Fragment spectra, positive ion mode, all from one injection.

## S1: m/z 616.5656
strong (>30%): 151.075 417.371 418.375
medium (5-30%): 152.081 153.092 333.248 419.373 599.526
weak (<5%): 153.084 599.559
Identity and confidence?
Likely formula C40H70O3 ([M+NH4]+, ion C40H74NO3+). This ion alone may not settle the call. Observed at 7.4 min. Energy setting: 20.
Fragment ions: 151.075 C9H11O2+; 417.371 C28H49O2+

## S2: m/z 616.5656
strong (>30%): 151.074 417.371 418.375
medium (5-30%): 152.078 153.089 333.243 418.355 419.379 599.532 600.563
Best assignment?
Tentative composition C40H74NO3+. This ion alone may not settle the call. Some main peaks are unassigned, so the spectrum may be mixed. Observed at 7.4 min. Energy setting: 20.

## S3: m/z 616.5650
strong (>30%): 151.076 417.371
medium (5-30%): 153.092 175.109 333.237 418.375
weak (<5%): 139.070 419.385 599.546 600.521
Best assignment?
Tentative composition C40H74NO3+. This ion alone may not settle the call. Observed at 7.4 min. Energy setting: 20.
Fragment ions: 151.076 C9H11O2+; 153.092 C9H13O2+; 417.371 C28H49O2+

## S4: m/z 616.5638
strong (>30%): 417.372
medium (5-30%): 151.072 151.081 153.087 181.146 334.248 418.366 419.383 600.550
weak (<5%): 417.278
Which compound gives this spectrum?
Tentative composition C40H74NO3+. This ion alone may not settle the call. Observed at 7.4 min. Energy setting: 20.
Fragment ions: 417.372 C28H49O2+; 418.366 C27H48NO2+

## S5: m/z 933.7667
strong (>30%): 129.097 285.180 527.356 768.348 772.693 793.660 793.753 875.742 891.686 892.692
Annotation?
Tentative composition C59H101N2O6+. This ion alone may not settle the call. Observed at 7.4 min. Energy setting: 20.
Fragment ions: 285.180 C14H25N2O4+; 772.693 C53H90NO2+; 793.660 C51H87NO5+•; 875.742 C57H97NO5+•

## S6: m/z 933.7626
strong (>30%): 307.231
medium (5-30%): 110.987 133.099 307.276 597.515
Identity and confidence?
Tentative composition C59H101N2O6+. This ion alone may not settle the call. Observed at 7.5 min. Energy setting: 20.
Fragment ions: 307.231 C22H29N+•; 307.276 C19H35N2O+; 597.515 C42H65N2+

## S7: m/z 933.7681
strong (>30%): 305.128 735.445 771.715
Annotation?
Tentative composition C59H101N2O6+. This ion alone may not settle the call. Observed at 7.5 min. Energy setting: 20.
Fragment ions: 305.128 C19H17N2O2+; 771.715 C53H91N2O+

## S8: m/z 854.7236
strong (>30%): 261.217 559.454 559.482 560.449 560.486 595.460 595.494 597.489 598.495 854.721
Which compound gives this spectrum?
Tentative composition C54H96NO6+. Class: Glycerolipids. Observed at 7.5 min. Energy setting: 20.
Fragment ions: 595.460 C38H61NO4+•; 595.494 C36H67O6+; 597.489 C39H65O4+; 598.495 C39H66O4+•; 854.721 precursor

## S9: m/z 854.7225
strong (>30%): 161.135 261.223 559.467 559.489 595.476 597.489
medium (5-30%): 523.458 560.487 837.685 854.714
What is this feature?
Ion formula C54H96NO6+; adduct and structure open. Class: Glycerolipids. Observed at 7.5 min. Energy setting: 20.
Fragment ions: 261.223 C18H29O+; 559.489 C33H67O6+; 560.487 C32H66NO6+; 595.476 C39H63O4+; 597.489 C39H65O4+; 854.714 precursor

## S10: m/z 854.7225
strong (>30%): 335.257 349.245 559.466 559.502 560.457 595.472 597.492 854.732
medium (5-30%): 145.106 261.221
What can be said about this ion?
Ion formula C54H96NO6+; adduct and structure open. Class: Glycerolipids. Observed at 7.5 min. Energy setting: 20.
Fragment ions: 261.221 C18H29O+; 335.257 C21H35O3+; 595.472 C39H63O4+; 597.492 C39H65O4+; 854.732 precursor

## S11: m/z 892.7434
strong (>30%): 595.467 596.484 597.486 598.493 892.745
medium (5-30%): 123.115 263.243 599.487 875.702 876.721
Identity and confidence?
Likely formula C57H94O6 ([M+NH4]+, ion C57H98NO6+). Class: Glycerolipids. A better scan would help confirm this. Observed at 7.5 min. Energy setting: 20.
Fragment ions: 596.484 C39H64O4+•; 597.486 C39H65O4+; 598.493 C39H66O4+•; 599.487 C38H65NO4+•; 876.721 C57H96O6+•; 892.745 precursor

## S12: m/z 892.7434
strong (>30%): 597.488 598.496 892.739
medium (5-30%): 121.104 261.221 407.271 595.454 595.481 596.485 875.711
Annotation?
Ion formula C57H98NO6+; adduct and structure open. Class: Glycerolipids. A better scan would help confirm this. Observed at 7.5 min. Energy setting: 20.
Fragment ions: 261.221 C18H29O+; 407.271 C31H35+; 595.481 C35H65NO6+•; 597.488 C39H65O4+; 598.496 C39H66O4+•; 875.711 C57H95O6+; 892.739 precursor

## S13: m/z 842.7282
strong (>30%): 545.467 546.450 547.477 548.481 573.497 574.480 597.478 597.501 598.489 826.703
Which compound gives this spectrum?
No confident formula. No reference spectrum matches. Observed at 7.5 min. Energy setting: 20.

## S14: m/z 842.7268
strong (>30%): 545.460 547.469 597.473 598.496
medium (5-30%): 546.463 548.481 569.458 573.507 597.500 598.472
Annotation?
Tentative composition C53H96NO6+. Observed at 7.5 min. Energy setting: 20.
Fragment ions: 545.460 C35H61O4+; 547.469 C35H63O4+; 548.481 C35H64O4+•; 569.458 C37H61O4+; 573.507 C34H69O6+; 597.473 C38H63NO4+•; 598.496 C39H66O4+•

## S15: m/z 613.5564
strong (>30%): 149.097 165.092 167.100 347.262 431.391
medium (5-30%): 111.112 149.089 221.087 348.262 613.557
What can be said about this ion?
[M+H]+ of C41H72O3; a weak lead is CCCCCCCCCCCC(=O)Oc1c(C)c(C)c2c(c1C)CCC(C)(CCCC(C)CCCC(C)CCCC(C)C)O2 or something close to it. Observed at 7.6 min. Energy setting: 20.
Chance of each structure for C41H72O3 [M+H]+: CCCCCCCCCCCC(=O)Oc1c(C)c(C)c2c(c1C)CCC(C)(CCCC(C)CCCC(C)CCCC(C)C)O2 (0.35); CCCCCCCCCCCCCCCCC1(C)CCc2c(C)c(OC(=O)CCCCCCCCCCC)c(C)c(C)c2O1 (0.09); something else (0.56)
Fragment ions: 149.097 C10H13O+; 165.092 C10H13O2+; 431.391 C29H51O2+; 613.557 precursor

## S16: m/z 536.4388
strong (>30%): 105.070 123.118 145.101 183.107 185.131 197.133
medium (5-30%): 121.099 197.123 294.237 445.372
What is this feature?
Small ions: 145.101 C11H13+, 123.118 C9H15+, 105.070 C8H9+. No confident formula. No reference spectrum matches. Observed at 7.6 min. Energy setting: 20.

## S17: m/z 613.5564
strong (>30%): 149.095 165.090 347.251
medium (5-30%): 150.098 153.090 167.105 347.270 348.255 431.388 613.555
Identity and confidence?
[M+H]+ of C41H72O3; a weak lead is CCCCCCCCCCCC(=O)Oc1c(C)c(C)c2c(c1C)CCC(C)(CCCC(C)CCCC(C)CCCC(C)C)O2 or something close to it. Observed at 7.6 min. Energy setting: 20.
Chance of each structure for C41H72O3 [M+H]+: CCCCCCCCCCCC(=O)Oc1c(C)c(C)c2c(c1C)CCC(C)(CCCC(C)CCCC(C)CCCC(C)C)O2 (0.39); CCCCCCCCCCCCCCCCC1(C)CCc2c(C)c(OC(=O)CCCCCCCCCCC)c(C)c(C)c2O1 (0.05); something else (0.56)
Fragment ions: 149.095 C10H13O+; 153.090 C9H13O2+; 165.090 C10H13O2+; 431.388 C29H51O2+; 613.555 precursor

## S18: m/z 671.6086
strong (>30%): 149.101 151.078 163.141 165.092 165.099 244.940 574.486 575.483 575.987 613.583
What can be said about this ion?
Ion formula C43H79N2O3+; adduct and structure open. This ion alone may not settle the call. Some main peaks are unassigned, so the spectrum may be mixed. Observed at 7.6 min. Energy setting: 20.

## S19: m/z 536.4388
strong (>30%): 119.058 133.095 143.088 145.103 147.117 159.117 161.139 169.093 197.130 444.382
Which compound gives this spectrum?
Small ions: 161.139 C6H17N4O+, 159.117 C12H15+, 147.117 C11H15+. No confident formula. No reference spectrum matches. Observed at 7.6 min. Energy setting: 20.

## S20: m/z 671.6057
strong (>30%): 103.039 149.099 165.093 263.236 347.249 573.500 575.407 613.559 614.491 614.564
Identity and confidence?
Ion formula C43H79N2O3+; adduct and structure open. This ion alone may not settle the call. Some main peaks are unassigned, so the spectrum may be mixed. Observed at 7.6 min. Energy setting: 20.

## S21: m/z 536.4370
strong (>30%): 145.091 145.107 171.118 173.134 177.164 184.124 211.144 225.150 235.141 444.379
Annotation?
Small ions: 173.134 C13H17+, 171.118 C13H15+. No confident formula. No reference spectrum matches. Observed at 7.6 min. Energy setting: 20.

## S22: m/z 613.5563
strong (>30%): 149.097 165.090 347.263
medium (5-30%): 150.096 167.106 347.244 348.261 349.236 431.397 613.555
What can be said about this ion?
Likely formula C41H72O3 ([M+H]+, ion C41H73O3+). This ion alone may not settle the call. Observed at 7.6 min. Energy setting: 20.
Fragment ions: 149.097 C10H13O+; 165.090 C10H13O2+; 167.106 C10H15O2+; 613.555 precursor

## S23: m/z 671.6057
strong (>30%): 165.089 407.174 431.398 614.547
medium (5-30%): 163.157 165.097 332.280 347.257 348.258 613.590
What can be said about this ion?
Ion formula C43H79N2O3+; adduct and structure open. This ion alone may not settle the call. Some main peaks are unassigned, so the spectrum may be mixed. Observed at 7.6 min. Energy setting: 20.

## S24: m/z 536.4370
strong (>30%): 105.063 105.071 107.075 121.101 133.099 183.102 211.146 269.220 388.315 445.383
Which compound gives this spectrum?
Small ions: 105.071 C8H9+. No confident formula. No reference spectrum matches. Observed at 7.6 min. Energy setting: 20.

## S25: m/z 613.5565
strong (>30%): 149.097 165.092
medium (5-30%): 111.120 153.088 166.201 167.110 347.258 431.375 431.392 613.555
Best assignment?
[M+H]+ of C41H72O3; a weak lead is CCCCCCCCCCCC(=O)Oc1c(C)c(C)c2c(c1C)CCC(C)(CCCC(C)CCCC(C)CCCC(C)C)O2 or something close to it. Observed at 7.6 min. Energy setting: 20.
Chance of each structure for C41H72O3 [M+H]+: CCCCCCCCCCCC(=O)Oc1c(C)c(C)c2c(c1C)CCC(C)(CCCC(C)CCCC(C)CCCC(C)C)O2 (0.39); CCCCCCCCCCCCCCCCC1(C)CCc2c(C)c(OC(=O)CCCCCCCCCCC)c(C)c(C)c2O1 (0.05); something else (0.56)
Fragment ions: 149.097 C10H13O+; 165.092 C10H13O2+; 347.258 C22H35O3+; 613.555 precursor

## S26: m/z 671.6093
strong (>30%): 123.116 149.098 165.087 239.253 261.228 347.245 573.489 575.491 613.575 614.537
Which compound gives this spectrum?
Ion formula C43H79N2O3+; adduct and structure open. This ion alone may not settle the call. Observed at 7.6 min. Energy setting: 20.

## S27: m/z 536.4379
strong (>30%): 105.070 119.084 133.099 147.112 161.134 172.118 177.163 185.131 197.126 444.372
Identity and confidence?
Small ions: 105.070 C8H9+. No confident formula. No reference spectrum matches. Observed at 7.6 min. Energy setting: 20.

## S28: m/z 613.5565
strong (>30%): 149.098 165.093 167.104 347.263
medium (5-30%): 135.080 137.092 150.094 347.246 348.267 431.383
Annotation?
Tentative composition C41H73O3+. This ion alone may not settle the call. Some main peaks are unassigned, so the spectrum may be mixed. Observed at 7.6 min. Energy setting: 20.

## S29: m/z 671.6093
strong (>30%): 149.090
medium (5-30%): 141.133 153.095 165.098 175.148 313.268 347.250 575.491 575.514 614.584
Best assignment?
Ion formula C43H79N2O3+; adduct and structure open. This ion alone may not settle the call. Some main peaks are unassigned, so the spectrum may be mixed. Observed at 7.6 min. Energy setting: 20.

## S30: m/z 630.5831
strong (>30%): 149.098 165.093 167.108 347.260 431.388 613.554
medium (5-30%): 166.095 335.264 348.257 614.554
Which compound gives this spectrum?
Tentative composition C41H76NO3+. This ion alone may not settle the call. Observed at 7.6 min. Energy setting: 20.
Fragment ions: 167.108 C10H15O2+; 347.260 C22H35O3+; 431.388 C29H51O2+; 613.554 C41H73O3+; 614.554 C40H72NO3+

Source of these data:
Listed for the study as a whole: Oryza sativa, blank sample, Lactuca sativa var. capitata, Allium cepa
Instrument: Waters Xevo G2 Q-Tof
This injection: tissue: pericarp; organism: Musa x paradisiaca
Data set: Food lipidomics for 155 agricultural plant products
